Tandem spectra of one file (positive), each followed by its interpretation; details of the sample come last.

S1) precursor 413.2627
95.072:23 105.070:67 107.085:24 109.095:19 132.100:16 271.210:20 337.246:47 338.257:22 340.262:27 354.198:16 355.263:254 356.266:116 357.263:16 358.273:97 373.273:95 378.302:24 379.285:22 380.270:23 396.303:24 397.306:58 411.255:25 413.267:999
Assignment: Fragments with one fitting formula: 107.085 C8H11+, 105.070 C8H9+. Formula: undetermined. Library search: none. Elutes at 20.7 min.

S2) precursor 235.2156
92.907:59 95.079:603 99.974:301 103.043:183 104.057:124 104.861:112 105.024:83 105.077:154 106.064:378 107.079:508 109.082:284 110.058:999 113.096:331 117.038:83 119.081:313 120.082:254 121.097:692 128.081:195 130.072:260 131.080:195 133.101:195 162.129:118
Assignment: Fragments with one fitting formula: 133.101 C10H13+. Formula: undetermined. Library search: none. Elutes at 20.8 min.

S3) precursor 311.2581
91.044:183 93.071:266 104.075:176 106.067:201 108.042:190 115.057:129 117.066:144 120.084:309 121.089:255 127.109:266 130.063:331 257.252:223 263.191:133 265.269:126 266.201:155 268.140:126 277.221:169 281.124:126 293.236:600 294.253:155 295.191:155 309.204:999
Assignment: Ion formula probably C19H35O3+. Much of the strong signal is not assigned to this ion. Elutes at 21.0 min.

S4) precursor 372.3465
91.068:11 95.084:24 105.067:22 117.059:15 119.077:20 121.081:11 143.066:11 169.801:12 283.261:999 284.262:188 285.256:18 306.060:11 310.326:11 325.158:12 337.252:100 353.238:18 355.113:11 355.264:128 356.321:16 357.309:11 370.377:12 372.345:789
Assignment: [M]+ of C22H46NO3; a weak lead is 2-hexadecanoyloxyethyl-(2-hydroxyethyl)-dimethylazanium, CCCCCCCCCCCCCCCC(=O)OCC[N+](C)(C)CCO or something close to it. This scan alone may not settle the call. Elutes at 21.0 min.
Peaks: 283.261 = C18H35O2+ (loss of C4H11NO); 372.345 = precursor
Chance of each structure for C22H46NO3 [M]+: 2-hexadecanoyloxyethyl-(2-hydroxyethyl)-dimethylazanium, CCCCCCCCCCCCCCCC(=O)OCC[N+](C)(C)CCO: 0.56; other: 0.44

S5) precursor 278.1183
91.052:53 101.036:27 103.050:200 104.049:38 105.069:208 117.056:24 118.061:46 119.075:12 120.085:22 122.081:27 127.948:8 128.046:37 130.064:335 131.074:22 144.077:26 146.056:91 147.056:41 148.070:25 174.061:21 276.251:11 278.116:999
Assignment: Fragments with one fitting formula: 122.081 C4H12NO3+, 104.049 C7H6N+. Formula: undetermined. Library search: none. Elutes at 21.0 min.

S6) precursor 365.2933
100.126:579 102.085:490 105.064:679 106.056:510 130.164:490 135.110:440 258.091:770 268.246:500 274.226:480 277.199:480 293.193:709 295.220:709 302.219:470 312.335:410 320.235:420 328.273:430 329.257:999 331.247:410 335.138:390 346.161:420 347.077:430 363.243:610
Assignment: Losses from the precursor: C2H7N to 320.235. Fragments with one fitting formula: 105.064 C3H9N2O2+. Formula: undetermined. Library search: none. Elutes at 21.0 min.

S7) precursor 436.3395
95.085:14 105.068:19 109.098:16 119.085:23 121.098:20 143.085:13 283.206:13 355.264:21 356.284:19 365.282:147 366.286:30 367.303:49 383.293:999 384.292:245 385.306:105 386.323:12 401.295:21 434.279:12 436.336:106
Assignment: Ion C26H46NO4+, likely [M+NH4]+ of C26H42O4; structure open. Elutes at 21.0 min.
Peaks: 365.282 = C26H37O+ (loss of H9NO3); 383.293 = C26H39O2+ (loss of 2 H2O + NH3); 436.336 = precursor

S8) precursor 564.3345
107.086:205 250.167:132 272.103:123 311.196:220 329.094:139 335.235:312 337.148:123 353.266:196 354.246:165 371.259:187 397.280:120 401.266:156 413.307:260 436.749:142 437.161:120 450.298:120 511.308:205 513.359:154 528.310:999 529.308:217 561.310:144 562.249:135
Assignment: Losses from the precursor: 2 H2O to 528.310. Fragments with one fitting formula: 107.086 C8H11+. Formula: undetermined. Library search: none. Elutes at 21.0 min.

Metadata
Organism: Bacteria (unidentified marine isolate)
Mass spectrometer: micrOTOF-Q II
Material: bacterial culture extract
Medium: A1 liquid medium
Insecticidal activity class: C
Extract: ethyl acetate
Method: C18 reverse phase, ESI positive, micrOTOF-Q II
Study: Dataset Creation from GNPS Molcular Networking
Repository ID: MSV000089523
